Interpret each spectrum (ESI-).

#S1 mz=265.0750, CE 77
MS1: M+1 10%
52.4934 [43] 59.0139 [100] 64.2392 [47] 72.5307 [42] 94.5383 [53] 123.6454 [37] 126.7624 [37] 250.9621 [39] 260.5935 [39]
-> Ion formula probably C10H17O6S-. This scan alone may not settle the call. Some main peaks are unassigned, so the spectrum may be mixed. Elutes at 8.1 min.

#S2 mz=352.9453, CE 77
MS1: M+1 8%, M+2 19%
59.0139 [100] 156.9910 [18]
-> Likely salt cluster ion: C6H12O10PK2-. Elutes at 8.1 min.

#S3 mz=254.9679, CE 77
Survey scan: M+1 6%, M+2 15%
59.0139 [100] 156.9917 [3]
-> Likely salt cluster ion: C6H9O6K2-. Elutes at 8.1 min.

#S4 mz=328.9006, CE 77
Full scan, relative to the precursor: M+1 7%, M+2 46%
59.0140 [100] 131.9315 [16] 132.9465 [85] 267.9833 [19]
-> Likely inorganic or metal-containing ion. Elutes at 8.1 min.

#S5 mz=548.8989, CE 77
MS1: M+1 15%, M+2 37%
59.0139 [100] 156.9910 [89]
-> Likely salt cluster ion: C6H8O14F6P2Na3-. Elutes at 8.1 min.

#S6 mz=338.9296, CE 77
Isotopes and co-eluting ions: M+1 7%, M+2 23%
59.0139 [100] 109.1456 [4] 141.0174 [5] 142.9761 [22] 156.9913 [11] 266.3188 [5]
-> Likely salt cluster ion: C5H10O10PK2-. Elutes at 8.1 min.

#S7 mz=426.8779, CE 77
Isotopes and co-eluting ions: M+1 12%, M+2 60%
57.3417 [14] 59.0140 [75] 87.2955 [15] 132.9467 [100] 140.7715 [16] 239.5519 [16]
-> Ion formula probably C16H6BrCl2O5-. This scan alone may not settle the call. Elutes at 8.1 min.

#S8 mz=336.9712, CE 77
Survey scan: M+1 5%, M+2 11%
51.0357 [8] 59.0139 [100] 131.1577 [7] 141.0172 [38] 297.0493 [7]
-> Likely salt cluster ion: C8H12O8NaK2-. This scan alone may not settle the call. Elutes at 8.1 min.

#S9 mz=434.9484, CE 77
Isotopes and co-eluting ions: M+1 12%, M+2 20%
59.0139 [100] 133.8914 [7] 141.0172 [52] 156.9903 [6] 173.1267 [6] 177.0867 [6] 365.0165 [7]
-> Likely salt cluster ion: C8H15O12PNaK2-. Elutes at 8.1 min.

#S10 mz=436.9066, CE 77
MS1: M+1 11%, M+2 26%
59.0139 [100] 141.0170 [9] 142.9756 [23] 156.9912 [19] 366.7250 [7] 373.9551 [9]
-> Likely salt cluster ion: C5H7O14PNa5-. Elutes at 8.1 min.

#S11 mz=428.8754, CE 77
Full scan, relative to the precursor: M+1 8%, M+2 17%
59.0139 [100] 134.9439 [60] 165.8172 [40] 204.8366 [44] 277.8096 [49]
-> Likely inorganic or metal-containing ion. Elutes at 8.1 min.

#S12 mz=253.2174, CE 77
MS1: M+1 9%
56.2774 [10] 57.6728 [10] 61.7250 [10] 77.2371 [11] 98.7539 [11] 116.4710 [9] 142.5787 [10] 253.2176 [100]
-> Ion formula probably C16H29O2-. This scan alone may not settle the call. Elutes at 8.1 min.

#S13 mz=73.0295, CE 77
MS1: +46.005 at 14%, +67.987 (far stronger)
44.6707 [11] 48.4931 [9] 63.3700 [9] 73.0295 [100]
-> Ion formula probably C3H5O2-. This scan alone may not settle the call. Elutes at 8.2 min.

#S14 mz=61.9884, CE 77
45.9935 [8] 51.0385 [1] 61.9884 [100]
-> Composition NO3-; not identified further. Possibly formed in the source. Elutes at 8.2 min.

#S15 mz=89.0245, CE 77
41.0033 [9](C2HO- (loss of CH4O2)) 43.0190 [47](C2H3O- (loss of CH2O2)) 43.1682 [5] 51.6440 [6] 63.2016 [5] 89.0246 [100](C3H5O3- (precursor))
-> Composition C3H5O3-; not identified further. Elutes at 8.2 min.

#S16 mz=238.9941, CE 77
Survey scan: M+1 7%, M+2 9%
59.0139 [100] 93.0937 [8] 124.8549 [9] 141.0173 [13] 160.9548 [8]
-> Likely salt cluster ion: C4H9O8PNa-. This scan alone may not settle the call. Elutes at 8.2 min.

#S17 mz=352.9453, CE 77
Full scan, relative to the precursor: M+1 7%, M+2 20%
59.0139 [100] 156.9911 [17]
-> Likely salt cluster ion: C6H12O10PK2-. Elutes at 8.2 min.

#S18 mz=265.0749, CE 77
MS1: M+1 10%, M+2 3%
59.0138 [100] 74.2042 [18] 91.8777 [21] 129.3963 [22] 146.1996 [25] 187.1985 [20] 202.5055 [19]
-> Ion formula probably C10H17O6S-. This scan alone may not settle the call. Some main peaks are unassigned, so the spectrum may be mixed. Elutes at 8.2 min.

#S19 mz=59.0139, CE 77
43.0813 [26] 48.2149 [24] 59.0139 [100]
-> Composition C2H3O2-; not identified further. This scan alone may not settle the call. Elutes at 8.2 min.

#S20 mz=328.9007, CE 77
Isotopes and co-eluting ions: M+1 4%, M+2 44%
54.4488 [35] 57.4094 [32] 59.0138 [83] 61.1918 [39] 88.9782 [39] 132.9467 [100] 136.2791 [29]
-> Likely salt cluster ion: C4H9O8ClPK2-. This scan alone may not settle the call. Elutes at 8.2 min.

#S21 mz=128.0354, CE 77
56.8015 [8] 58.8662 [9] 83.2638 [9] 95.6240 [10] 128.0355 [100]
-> Ion formula probably C5H6NO3-. This scan alone may not settle the call. Elutes at 8.2 min.

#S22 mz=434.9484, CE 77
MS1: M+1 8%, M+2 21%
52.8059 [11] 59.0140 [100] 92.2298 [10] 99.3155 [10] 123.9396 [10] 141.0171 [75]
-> Likely salt cluster ion: C8H15O12PNaK2-. This scan alone may not settle the call. Elutes at 8.2 min.

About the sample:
Species: Escherichia coli
Acquired on: Thermo Orbitrap Exploris 240
Preparation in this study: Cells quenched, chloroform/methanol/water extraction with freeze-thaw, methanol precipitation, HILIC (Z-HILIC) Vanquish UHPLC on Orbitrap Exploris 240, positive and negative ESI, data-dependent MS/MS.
Sample: material: bacterial cell pellet; strain: clinical isolate; treatment: untreated growth control; time: 0 h
Dataset: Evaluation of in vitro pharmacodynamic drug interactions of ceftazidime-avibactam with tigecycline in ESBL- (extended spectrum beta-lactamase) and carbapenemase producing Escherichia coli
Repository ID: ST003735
